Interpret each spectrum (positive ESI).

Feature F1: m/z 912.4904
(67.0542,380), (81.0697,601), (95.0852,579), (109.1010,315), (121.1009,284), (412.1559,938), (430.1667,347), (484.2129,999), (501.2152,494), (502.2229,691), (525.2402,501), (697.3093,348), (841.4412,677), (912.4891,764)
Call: Fragments with one fitting formula: 121.1009 C9H13+, 109.1010 C8H13+, 95.0852 C7H11+, 81.0697 C6H9+, 67.0542 C5H7+. Elutes at 11.5 min.

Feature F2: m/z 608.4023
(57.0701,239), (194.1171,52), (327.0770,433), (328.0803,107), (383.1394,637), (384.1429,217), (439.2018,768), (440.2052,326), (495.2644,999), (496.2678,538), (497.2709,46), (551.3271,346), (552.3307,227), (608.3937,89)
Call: Best ion formula, uncertain: C31H54N5O7+. A better scan would help confirm this. Elutes at 11.2 min.

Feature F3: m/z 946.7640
(67.0542,824) (C5H7+), (81.0697,999) (C6H9+), (93.0697,537) (C7H9+), (95.0852,997) (C7H11+), (107.0853,434) (C8H11+), (109.1009,524) (C8H13+), (121.1010,523) (C9H13+), (133.1010,340) (C10H13+), (135.1165,377) (C10H15+), (317.2082,446), (333.2030,340), (635.4611,409), (653.4724,565), (667.4543,723)
Call: Best ion formula, uncertain: C57H104NO9+. Elutes at 11.5 min.

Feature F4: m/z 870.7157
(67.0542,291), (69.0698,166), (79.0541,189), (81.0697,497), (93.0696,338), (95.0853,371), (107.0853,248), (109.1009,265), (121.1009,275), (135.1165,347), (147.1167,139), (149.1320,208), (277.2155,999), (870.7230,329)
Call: Fragments with one fitting formula: 149.1320 C11H17+, 147.1167 C11H15+, 135.1165 C10H15+, 121.1009 C9H13+, 109.1009 C8H13+, 107.0853 C8H11+, 95.0853 C7H11+, 93.0696 C7H9+, 81.0697 C6H9+, 79.0541 C6H7+, 69.0698 C5H9+, 67.0542 C5H7+. Elutes at 11.6 min.

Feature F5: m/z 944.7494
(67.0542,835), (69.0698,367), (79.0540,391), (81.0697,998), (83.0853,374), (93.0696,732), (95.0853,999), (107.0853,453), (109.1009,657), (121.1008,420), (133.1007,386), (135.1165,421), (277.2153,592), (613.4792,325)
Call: Fragments with one fitting formula: 135.1165 C10H15+, 133.1007 C10H13+, 121.1008 C9H13+, 109.1009 C8H13+, 107.0853 C8H11+, 95.0853 C7H11+, 93.0696 C7H9+, 83.0853 C6H11+, 81.0697 C6H9+, 79.0540 C6H7+, 69.0698 C5H9+, 67.0542 C5H7+. Elutes at 11.5 min.

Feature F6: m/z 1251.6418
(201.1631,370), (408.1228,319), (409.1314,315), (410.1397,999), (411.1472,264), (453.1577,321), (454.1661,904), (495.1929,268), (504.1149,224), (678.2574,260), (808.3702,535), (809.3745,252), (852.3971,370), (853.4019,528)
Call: Not annotated. Elutes at 11.6 min.

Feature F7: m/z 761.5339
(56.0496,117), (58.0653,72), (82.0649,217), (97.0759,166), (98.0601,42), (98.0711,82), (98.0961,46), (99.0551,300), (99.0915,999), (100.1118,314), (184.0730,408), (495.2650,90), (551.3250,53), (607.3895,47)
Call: Fragments with one fitting formula: 100.1118 C6H14N+, 99.0915 C5H11N2+, 99.0551 C4H7N2O+, 98.0711 C4H8N3+, 97.0759 C5H9N2+, 82.0649 C5H8N+, 58.0653 C3H8N+, 56.0496 C3H6N+. Elutes at 11.3 min.

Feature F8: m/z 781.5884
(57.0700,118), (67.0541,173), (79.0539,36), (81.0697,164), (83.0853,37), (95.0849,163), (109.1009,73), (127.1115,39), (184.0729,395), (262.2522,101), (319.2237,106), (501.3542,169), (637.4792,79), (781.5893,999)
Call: Fragments with one fitting formula: 127.1115 C8H15O+, 109.1009 C8H13+, 95.0849 C7H11+, 83.0853 C6H11+, 81.0697 C6H9+, 79.0539 C6H7+, 67.0541 C5H7+, 57.0700 C4H9+. Elutes at 11.6 min.

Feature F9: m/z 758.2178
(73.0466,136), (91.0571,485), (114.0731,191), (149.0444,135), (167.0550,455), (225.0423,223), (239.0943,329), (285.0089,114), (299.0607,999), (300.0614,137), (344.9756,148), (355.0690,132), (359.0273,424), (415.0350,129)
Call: Likely siloxane background ion. Confidence 0.95. Elutes at 11.2 min.

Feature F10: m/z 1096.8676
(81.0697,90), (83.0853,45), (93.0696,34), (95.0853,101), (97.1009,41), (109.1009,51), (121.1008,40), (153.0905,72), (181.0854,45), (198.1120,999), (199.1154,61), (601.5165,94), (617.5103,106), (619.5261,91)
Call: Fragments with one fitting formula: 109.1009 C8H13+, 95.0853 C7H11+, 81.0697 C6H9+. Elutes at 11.5 min.

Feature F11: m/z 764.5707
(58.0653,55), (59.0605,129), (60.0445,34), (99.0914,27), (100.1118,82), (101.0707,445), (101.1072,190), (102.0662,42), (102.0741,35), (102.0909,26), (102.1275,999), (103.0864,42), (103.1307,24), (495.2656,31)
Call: Fragments with one fitting formula: 102.1275 C6H16N+, 101.1072 C5H13N2+, 101.0707 C4H9N2O+, 100.1118 C6H14N+, 59.0605 C2H7N2+, 58.0653 C3H8N+. Elutes at 11.3 min.

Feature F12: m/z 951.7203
(67.0542,74) (C5H7+), (81.0696,96) (C6H9+), (95.0853,87) (C7H11+), (109.1008,42) (C8H13+), (335.2181,79) (C18H32NaO4+), (337.2340,220) (C18H34NaO4+), (637.4769,75) (C39H66NaO5+), (655.4874,197) (C39H68NaO6+), (656.4927,40), (669.4672,52) (C39H66NaO7+), (670.4714,45), (671.4825,211) (C39H68NaO7+), (672.4875,40), (951.7200,999) (C57H100NaO9+ precursor)
Call: Best ion formula, uncertain: C57H100NaO9+. Elutes at 11.5 min.

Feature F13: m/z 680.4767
(57.0701,88) (C4H9+), (327.0767,57) (C18H16O4P+), (383.1393,226) (C22H24O4P+), (439.2017,534) (C26H32O4P+), (440.2054,73), (465.1301,55), (495.2644,999) (C30H40O4P+), (496.2679,180), (551.3271,450) (C34H48O4P+), (552.3304,93), (607.3891,354) (C38H56O4P+ (loss of C4H11N)), (608.3925,86), (663.4509,249) (C42H64O4P+ (loss of NH3)), (664.4548,68)
Call: Likely Tris(2,4-di-tert-butylphenyl)phosphate, CC(C)(C)c1ccc(OP(=O)(Oc2ccc(C(C)(C)C)cc2C(C)(C)C)Oc2ccc(C(C)(C)C)cc2C(C)(C)C)c(C(C)(C)C)c1 (C42H63O4P, [M+NH4]+). Likely class: Organic phosphoric acids and derivatives. Confidence 0.86. Elutes at 11.2 min.
Chance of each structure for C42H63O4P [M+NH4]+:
  Tris(2,4-di-tert-butylphenyl)phosphate, CC(C)(C)c1ccc(OP(=O)(Oc2ccc(C(C)(C)C)cc2C(C)(C)C)Oc2ccc(C(C)(C)C)cc2C(C)(C)C)c(C(C)(C)C)c1, p=86%
  not listed, p=14%

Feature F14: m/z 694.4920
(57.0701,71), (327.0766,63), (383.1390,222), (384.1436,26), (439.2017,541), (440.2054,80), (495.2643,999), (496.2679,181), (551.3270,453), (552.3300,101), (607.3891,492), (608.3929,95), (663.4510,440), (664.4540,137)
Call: Losses from the precursor: CH5N to 663.4510. Fragments with one fitting formula: 57.0701 C4H9+. Elutes at 11.2 min.

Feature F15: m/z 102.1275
(56.0497,55), (57.0700,109) (C4H9+ (loss of C2H7N)), (58.0652,56) (C3H8N+ (loss of C3H8)), (59.0605,89), (60.0445,14), (60.0639,8), (72.0806,28) (C4H10N+ (loss of C2H6)), (74.0598,8), (74.0962,126) (C4H12N+ (loss of C2H4)), (84.0806,49), (85.0283,21), (85.0646,12), (102.1275,999) (C6H16N+ precursor)
Call: Tentatively Triethylamine, CCN(CC)CC (C6H15N, [M+H]+). Likely class: Organonitrogen compounds. Confidence 0.61. Elutes at 11.3 min.
Chance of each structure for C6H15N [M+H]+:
  Triethylamine, CCN(CC)CC, p=61%
  N,N-dimethylbutylamine, CCCCN(C)C, p=4%
  hexylamine, CCCCCCN, p=3%
  not listed, p=32%

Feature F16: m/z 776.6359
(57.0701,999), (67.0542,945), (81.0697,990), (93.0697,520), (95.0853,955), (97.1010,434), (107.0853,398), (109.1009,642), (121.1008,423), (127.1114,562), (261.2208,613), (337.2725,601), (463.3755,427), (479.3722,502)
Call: Fragments with one fitting formula: 127.1114 C8H15O+, 121.1008 C9H13+, 109.1009 C8H13+, 107.0853 C8H11+, 97.1010 C7H13+, 95.0853 C7H11+, 93.0697 C7H9+, 81.0697 C6H9+, 67.0542 C5H7+, 57.0701 C4H9+. Elutes at 11.6 min.

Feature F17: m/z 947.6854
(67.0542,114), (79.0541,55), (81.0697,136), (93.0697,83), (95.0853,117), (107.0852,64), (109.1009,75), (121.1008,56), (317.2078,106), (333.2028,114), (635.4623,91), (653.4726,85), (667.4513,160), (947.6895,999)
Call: Fragments with one fitting formula: 121.1008 C9H13+, 109.1009 C8H13+, 107.0852 C8H11+, 95.0853 C7H11+, 93.0697 C7H9+, 81.0697 C6H9+, 79.0541 C6H7+, 67.0542 C5H7+. Elutes at 11.5 min.

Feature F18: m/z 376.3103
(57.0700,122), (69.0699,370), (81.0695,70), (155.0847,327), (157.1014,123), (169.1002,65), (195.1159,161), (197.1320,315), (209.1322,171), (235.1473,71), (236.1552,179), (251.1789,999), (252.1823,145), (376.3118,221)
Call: Fragments with one fitting formula: 169.1002 C13H13+, 155.0847 C12H11+, 81.0695 C6H9+, 69.0699 C5H9+, 57.0700 C4H9+. Elutes at 11.3 min.

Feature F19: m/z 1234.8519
(93.0697,392) (C7H9+), (95.0853,605) (C7H11+), (107.0852,332) (C8H11+), (109.1009,335) (C8H13+), (121.1008,353) (C9H13+), (133.1009,236) (C10H13+), (135.1164,280) (C10H15+), (147.1164,234) (C11H15+), (173.1319,215) (C13H17+), (261.2208,374) (C18H29O+), (335.2570,999) (C21H35O3+), (337.2726,391) (C21H37O3+), (595.4705,202), (613.4788,415)
Call: Best ion formula, uncertain: C64H125NNaO17S+. This ion alone may not settle the call. Confidence 0.77. Elutes at 11.5 min.

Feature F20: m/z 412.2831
(143.0852,102) (C11H11+), (170.1171,177) (C9H16NO2+), (182.1171,701) (C10H16NO2+), (196.0963,99) (C10H14NO3+), (196.1328,73) (C11H18NO2+), (213.1632,135) (C16H21+), (214.1068,999), (217.1945,77) (C16H25+), (224.1639,69) (C13H22NO2+), (225.1633,104) (C17H21+), (231.1738,85) (C16H23O+), (384.2885,79) (C25H38NO2+ (loss of CO)), (394.2727,198) (C26H36NO2+ (loss of H2O)), (412.2833,432) (C26H38NO3+ precursor)
Call: Ion formula C26H38NO3+; adduct and structure open. Confidence 0.99. Elutes at 11.5 min.

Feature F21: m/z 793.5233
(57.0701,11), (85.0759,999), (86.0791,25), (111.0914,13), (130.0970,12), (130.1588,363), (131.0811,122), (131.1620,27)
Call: Fragments with one fitting formula: 131.0811 C5H11N2O2+, 130.1588 C8H20N+, 85.0759 C4H9N2+. Elutes at 11.3 min.

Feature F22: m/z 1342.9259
(327.0765,34), (383.1393,150) (C22H24O4P+), (439.2017,452) (C26H32O4P+), (440.2050,47), (465.1316,14), (495.2643,999) (C30H40O4P+), (496.2675,129), (551.3267,493), (552.3304,69), (607.3889,348), (608.3923,51), (609.2619,15), (663.4509,437), (664.4545,73)
Call: Likely Tris(2,4-di-tert-butylphenyl)phosphate, CC(C)(C)c1ccc(OP(=O)(Oc2ccc(C(C)(C)C)cc2C(C)(C)C)Oc2ccc(C(C)(C)C)cc2C(C)(C)C)c(C(C)(C)C)c1 (C42H63O4P, [2M+NH4]+). Likely class: Organic phosphoric acids and derivatives. This ion alone may not settle the call. Confidence 0.75. Elutes at 11.4 min.

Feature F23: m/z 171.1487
(55.0543,24), (72.0443,391) (C3H6NO+ (loss of C6H13N)), (73.0475,8), (83.0853,98) (C6H11+ (loss of C3H8N2O)), (89.0707,675) (C3H9N2O+ (loss of C6H10)), (90.0739,12), (100.1118,98) (C6H14N+ (loss of C3H5NO)), (109.1009,8), (130.0496,8), (130.1589,14), (171.1487,999) (C9H19N2O+ precursor)
Call: Ion C9H19N2O+, likely [M+H]+ of C9H18N2O; structure open. Confidence 0.89. Elutes at 11.5 min.
Chance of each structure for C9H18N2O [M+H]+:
  3-Cyclohexyl-1,1-dimethylurea, CN(C)C(=O)NC1CCCCC1, p=28%
  not listed, p=72%

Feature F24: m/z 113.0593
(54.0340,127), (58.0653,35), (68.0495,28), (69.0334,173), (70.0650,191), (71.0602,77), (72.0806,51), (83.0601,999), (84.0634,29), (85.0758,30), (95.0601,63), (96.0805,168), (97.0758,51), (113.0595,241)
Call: Fragments with one fitting formula: 83.0601 C4H7N2+, 71.0602 C3H7N2+, 69.0334 C4H5O+, 54.0340 C3H4N+. Elutes at 11.4 min.

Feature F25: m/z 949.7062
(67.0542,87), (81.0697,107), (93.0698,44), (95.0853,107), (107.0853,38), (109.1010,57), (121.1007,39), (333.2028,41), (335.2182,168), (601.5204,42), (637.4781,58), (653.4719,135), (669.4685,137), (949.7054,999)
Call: Fragments with one fitting formula: 121.1007 C9H13+, 109.1010 C8H13+, 107.0853 C8H11+, 95.0853 C7H11+, 93.0698 C7H9+, 81.0697 C6H9+, 67.0542 C5H7+. Elutes at 11.2 min.

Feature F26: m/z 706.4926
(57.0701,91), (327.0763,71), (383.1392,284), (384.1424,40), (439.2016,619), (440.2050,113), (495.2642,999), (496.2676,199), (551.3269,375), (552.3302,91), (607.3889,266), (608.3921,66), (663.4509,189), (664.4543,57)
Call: Fragments with one fitting formula: 57.0701 C4H9+. Ranked ion formulas (unconfirmed): C46H64N3O3+ 0.33. Elutes at 11.4 min.

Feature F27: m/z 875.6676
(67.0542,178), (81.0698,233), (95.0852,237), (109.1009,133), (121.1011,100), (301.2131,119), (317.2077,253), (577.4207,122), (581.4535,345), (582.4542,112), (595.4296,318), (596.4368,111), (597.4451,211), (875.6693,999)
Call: Fragments with one fitting formula: 121.1011 C9H13+, 109.1009 C8H13+, 95.0852 C7H11+, 81.0698 C6H9+, 67.0542 C5H7+. Elutes at 11.6 min.

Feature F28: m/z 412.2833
(143.0851,107) (C11H11+), (170.1171,172) (C9H16NO2+), (182.1171,697) (C10H16NO2+), (196.0963,99) (C10H14NO3+), (196.1328,71) (C11H18NO2+), (213.1632,141) (C16H21+), (214.1068,999), (217.1944,77) (C16H25+), (224.1639,72) (C13H22NO2+), (225.1633,101) (C17H21+), (231.1737,84) (C16H23O+), (384.2893,86) (C25H38NO2+ (loss of CO)), (394.2727,210) (C26H36NO2+ (loss of H2O)), (412.2832,453) (C26H38NO3+ precursor)
Call: Ion formula C26H38NO3+; adduct and structure open. Likely class: Prenol lipids. Confidence 0.99. Elutes at 11.2 min.

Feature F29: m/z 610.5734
(57.0700,110) (C4H9+), (60.0445,999) (C2H6NO+), (69.0697,97) (C5H9+), (81.0697,158) (C6H9+), (95.0854,147) (C7H11+), (109.1009,99) (C8H13+), (262.2523,464) (C18H32N+), (280.2627,465) (C18H34NO+), (298.2731,317) (C18H36NO2+), (312.3254,183) (C20H42NO+), (316.2839,138) (C18H38NO3+), (574.5526,94) (C38H72NO2+ (loss of 2 H2O)), (592.5640,742) (C38H74NO3+ (loss of H2O)), (593.5706,190)
Call: Tentatively the lipid Cer 38:1;O3 (C38H75NO4, [M+H]+). Confidence 0.51. Elutes at 11.5 min.

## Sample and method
Organism or sample type: Alternaria
MS platform: Q Exactive
Run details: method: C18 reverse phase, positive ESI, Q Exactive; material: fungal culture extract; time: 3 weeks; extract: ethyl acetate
Data set: Chemical and Genetic Fungal Diversity
